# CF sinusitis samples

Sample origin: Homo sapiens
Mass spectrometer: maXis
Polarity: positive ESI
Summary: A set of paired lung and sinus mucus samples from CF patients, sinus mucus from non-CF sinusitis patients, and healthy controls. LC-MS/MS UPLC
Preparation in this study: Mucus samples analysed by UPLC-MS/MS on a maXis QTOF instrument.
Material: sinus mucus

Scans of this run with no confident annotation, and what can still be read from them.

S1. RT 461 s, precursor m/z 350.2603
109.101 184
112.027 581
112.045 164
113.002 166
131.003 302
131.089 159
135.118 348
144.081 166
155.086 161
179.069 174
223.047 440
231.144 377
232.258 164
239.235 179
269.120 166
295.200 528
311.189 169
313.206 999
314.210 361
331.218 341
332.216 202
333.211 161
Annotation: Unassigned.

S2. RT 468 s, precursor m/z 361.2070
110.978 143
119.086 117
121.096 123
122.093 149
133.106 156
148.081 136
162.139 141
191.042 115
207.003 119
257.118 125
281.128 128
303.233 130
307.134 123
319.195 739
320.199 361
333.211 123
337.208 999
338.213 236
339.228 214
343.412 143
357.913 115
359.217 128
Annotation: Precursor loses CO to 333.211, C2H2O to 319.195.

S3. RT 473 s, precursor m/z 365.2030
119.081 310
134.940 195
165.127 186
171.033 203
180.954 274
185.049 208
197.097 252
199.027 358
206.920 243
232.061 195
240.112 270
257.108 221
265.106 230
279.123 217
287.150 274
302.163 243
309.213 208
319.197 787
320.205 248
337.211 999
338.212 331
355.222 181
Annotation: Precursor loses CH2O2 to 319.197.

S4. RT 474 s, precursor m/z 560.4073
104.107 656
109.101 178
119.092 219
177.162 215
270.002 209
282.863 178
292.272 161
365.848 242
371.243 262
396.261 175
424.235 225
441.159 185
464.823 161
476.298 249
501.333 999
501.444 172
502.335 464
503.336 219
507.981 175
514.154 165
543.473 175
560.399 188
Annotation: Tentative composition C28H60NNaO6P+. This ion alone may not settle the call.

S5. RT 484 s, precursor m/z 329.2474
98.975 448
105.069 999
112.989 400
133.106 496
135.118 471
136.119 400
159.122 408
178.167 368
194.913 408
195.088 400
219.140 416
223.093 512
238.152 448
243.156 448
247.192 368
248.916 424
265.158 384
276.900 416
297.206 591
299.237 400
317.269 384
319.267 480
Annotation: Tentative composition C20H34NaO2+. Some main peaks are unassigned, so the spectrum may be mixed.

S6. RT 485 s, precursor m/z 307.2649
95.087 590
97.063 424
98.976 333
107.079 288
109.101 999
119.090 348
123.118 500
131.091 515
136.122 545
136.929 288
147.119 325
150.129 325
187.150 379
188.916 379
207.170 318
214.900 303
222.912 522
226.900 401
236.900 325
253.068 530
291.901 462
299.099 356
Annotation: Tentative composition C20H35O2+. Some main peaks are unassigned, so the spectrum may be mixed.

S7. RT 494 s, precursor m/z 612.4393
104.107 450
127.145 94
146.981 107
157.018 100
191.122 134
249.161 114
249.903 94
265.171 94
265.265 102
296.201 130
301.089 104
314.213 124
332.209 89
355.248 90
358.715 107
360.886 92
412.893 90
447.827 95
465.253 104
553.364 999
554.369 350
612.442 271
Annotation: Precursor loses C3H9N to 553.364.

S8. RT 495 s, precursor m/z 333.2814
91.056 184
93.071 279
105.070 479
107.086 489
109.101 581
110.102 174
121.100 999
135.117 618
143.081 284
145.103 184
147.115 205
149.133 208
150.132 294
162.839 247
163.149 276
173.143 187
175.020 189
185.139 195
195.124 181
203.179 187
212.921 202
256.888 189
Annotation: Composition C22H37O2+; not identified further. Some main peaks are unassigned, so the spectrum may be mixed.

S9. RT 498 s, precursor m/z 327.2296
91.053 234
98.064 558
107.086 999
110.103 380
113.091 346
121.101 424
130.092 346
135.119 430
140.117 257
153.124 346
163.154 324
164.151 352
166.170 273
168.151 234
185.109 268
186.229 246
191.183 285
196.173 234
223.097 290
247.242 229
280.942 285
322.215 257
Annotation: No annotation.

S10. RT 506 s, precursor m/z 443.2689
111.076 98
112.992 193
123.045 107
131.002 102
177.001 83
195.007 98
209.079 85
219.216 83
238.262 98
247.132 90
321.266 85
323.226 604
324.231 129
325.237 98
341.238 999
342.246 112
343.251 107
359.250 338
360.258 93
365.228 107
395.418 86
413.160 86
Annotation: No annotation.

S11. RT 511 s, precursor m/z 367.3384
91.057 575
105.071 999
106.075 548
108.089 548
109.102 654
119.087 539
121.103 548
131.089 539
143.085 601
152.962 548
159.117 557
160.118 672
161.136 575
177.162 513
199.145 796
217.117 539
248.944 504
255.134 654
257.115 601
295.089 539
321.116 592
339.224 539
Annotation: Tentative composition C27H43+. Some main peaks are unassigned, so the spectrum may be mixed.

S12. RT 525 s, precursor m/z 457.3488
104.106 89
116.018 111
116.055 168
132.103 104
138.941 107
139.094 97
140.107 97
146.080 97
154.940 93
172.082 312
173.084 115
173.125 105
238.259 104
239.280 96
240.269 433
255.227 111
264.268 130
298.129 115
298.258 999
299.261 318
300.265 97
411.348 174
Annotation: Composition C25H49N2O3S+; not identified further. This scan alone may not settle the call.

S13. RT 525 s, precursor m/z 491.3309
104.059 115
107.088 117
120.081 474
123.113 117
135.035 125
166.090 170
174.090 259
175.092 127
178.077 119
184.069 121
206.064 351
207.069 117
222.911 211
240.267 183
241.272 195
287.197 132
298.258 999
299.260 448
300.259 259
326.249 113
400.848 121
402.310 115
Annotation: Ion C28H47N2O3S+, likely [M+H]+ of C28H46N2O3S; structure open. This scan alone may not settle the call.
Assigned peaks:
  120.081 C8H10N+
  166.090 C6H16NO2S+
  206.064 C11H12NOS+
  298.258 C18H36NS+ loss of C10H11NO3
  300.259 C20H32N2+•
  326.249 C22H32NO+ loss of C6H15NO2S
  402.310 C25H42N2S+•
Structure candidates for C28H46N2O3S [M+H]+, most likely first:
  14% CCCCCCCCCCCCCCCC1NC(C(=O)NC(Cc2ccccc2)C(=O)O)CS1 (in silico)
  86% something else

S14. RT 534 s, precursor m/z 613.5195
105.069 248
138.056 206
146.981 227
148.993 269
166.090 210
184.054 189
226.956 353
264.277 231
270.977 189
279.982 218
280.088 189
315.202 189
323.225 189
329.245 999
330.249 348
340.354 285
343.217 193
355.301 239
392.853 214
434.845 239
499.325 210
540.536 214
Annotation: Not annotated.

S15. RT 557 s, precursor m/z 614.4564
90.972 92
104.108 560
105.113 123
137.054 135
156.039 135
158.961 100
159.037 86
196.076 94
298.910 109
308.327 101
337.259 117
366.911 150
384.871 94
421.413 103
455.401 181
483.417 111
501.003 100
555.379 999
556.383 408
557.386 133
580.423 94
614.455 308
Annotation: A weak lead: LPC O-24:1, C32H66NO6P, [M+Na]+.
Assigned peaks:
  104.108 C5H14NO+
  555.379 C29H57NaO6P+ loss of C3H9N
  614.455 precursor
